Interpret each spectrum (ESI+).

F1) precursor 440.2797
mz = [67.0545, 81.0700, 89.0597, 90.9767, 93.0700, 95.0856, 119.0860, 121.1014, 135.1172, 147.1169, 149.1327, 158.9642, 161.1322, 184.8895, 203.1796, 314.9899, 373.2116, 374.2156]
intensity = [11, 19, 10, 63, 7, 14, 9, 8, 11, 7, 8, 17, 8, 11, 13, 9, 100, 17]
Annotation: Ion formula probably C27H38NO4+. This ion alone may not settle the call. Much of the strong signal is not assigned to this ion. Elutes at 6.5 min.

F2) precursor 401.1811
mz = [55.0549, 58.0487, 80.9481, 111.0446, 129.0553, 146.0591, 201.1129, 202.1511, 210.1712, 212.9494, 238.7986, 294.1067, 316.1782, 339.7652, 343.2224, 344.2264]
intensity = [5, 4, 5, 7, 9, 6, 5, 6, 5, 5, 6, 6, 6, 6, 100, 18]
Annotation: Low-mass fragments fit 129.0553 C6H9O3+, 111.0446 C6H7O2+. Elutes at 6.1 min.

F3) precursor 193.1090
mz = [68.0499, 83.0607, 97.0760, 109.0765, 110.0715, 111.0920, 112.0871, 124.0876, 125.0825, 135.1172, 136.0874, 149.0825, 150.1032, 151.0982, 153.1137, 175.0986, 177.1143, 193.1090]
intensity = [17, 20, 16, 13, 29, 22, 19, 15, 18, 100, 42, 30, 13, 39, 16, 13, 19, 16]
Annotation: Ion formula probably C9H13N4O+. This ion alone may not settle the call. Elutes at 7.7 min.
Fragment ions: m/z 193.1090 C9H13N4O+ precursor; m/z 175.0986 C9H11N4+ loss of H2O; m/z 151.0982 C7H11N4+ loss of C2H2O; m/z 150.1032 C8H12N3+ loss of HNCO; m/z 149.0825 C7H9N4+ loss of C2H4O; m/z 136.0874 C7H10N3+ loss of C2H3NO; m/z 125.0825 C5H9N4+ loss of C4H4O; m/z 124.0876 C6H10N3+ loss of C3H3NO; m/z 112.0871 C5H10N3+ loss of C4H3NO; m/z 111.0920 C6H11N2+ loss of C3H2N2O; m/z 110.0715 C5H8N3+ loss of C4H5NO; m/z 109.0765 C6H9N2+ loss of C3H4N2O; m/z 97.0760 C5H9N2+ loss of C4H4N2O; m/z 83.0607 C4H7N2+ loss of C5H6N2O; m/z 68.0499 C4H6N+ loss of C5H7N3O

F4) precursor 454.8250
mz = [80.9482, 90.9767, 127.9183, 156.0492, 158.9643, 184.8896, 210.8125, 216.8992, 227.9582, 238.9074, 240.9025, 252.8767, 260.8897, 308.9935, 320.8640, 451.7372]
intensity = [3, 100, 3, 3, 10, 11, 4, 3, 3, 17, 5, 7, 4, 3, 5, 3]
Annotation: Likely inorganic or metal-containing ion. Elutes at 8.3 min.

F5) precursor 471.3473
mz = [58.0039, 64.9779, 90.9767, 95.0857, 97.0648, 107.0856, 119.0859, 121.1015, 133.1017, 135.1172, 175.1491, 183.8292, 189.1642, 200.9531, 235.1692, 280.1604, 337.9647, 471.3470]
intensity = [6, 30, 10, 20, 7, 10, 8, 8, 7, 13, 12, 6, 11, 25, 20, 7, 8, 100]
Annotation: Ion formula C30H47O4+; adduct and structure open. Likely class: Prenol lipids. Elutes at 5.7 min.
Fragment ions: m/z 471.3470 C30H47O4+ precursor; m/z 235.1692 C15H23O2+; m/z 189.1642 C14H21+; m/z 175.1491 C13H19+; m/z 135.1172 C10H15+; m/z 133.1017 C10H13+; m/z 121.1015 C9H13+; m/z 119.0859 C9H11+; m/z 107.0856 C8H11+; m/z 97.0648 C6H9O+; m/z 95.0857 C7H11+

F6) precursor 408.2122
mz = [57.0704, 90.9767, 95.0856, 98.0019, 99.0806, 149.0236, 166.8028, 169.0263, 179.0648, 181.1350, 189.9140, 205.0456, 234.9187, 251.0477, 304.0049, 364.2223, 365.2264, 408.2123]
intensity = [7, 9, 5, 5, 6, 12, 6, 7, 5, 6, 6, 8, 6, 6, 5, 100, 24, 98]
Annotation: Neutral losses: CO2 to 364.2223. Low-mass fragments fit 99.0806 C6H11O+, 57.0704 C4H9+. Elutes at 6.3 min.

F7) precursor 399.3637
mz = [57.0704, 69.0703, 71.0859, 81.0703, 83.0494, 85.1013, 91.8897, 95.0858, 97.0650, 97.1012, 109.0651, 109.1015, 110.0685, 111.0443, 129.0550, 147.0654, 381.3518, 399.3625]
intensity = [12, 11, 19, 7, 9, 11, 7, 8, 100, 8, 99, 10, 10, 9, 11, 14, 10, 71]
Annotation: [M+H]+ of C28H46O; best candidate, uncertain: campest-4-en-3-one, CC(C)C(C)CCC(C)C1CCC2C3CCC4=CC(=O)CCC4(C)C3CCC12C. Likely class: Steroids and steroid derivatives. Elutes at 7.6 min.
Possible structures for C28H46O [M+H]+ (probability): campest-4-en-3-one, CC(C)C(C)CCC(C)C1CCC2C3CCC4=CC(=O)CCC4(C)C3CCC12C: 65%; CCC(C)CCCC(C)C1CCC2C3CCC4=CC(=O)CCC4(C)C3CCC12C: 3%; none of these: 32%
Fragment ions: m/z 399.3625 C28H47O+ precursor; m/z 381.3518 C28H45+ loss of H2O; m/z 109.1015 C8H13+; m/z 109.0651 C7H9O+; m/z 97.1012 C7H13+; m/z 97.0650 C6H9O+; m/z 95.0858 C7H11+; m/z 85.1013 C6H13+; m/z 83.0494 C5H7O+; m/z 81.0703 C6H9+; m/z 71.0859 C5H11+; m/z 69.0703 C5H9+; m/z 57.0704 C4H9+

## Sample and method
Organism: Homo sapiens
MS platform: Q Exactive
Preparation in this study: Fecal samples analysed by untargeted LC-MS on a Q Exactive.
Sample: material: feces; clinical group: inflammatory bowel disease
Data set: IBD Stool Samples Metabolomics
